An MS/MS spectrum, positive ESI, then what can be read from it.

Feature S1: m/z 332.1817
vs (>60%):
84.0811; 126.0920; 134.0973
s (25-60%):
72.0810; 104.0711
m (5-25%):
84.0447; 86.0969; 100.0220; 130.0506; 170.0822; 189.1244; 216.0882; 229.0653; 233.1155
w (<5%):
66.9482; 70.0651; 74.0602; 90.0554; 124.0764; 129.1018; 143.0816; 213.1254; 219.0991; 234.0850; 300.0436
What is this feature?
Small ions: 104.0711 C4H10NO2+, 86.0969 C5H12N+, 84.0811 C5H10N+, 84.0447 C4H6NO+, 72.0810 C4H10N+. Commonly read as 84.0811 (lysine or pipecolate immonium), 84.0447 (glutamate or glutamine fragment), though other structures fit. RT = 1.8 min

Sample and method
Sample origin: Amycolatopsis japonicum
Acquired on: Orbitrap ID-X
Preparation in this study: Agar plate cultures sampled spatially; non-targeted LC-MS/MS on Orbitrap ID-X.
Setting: agar plate
Study: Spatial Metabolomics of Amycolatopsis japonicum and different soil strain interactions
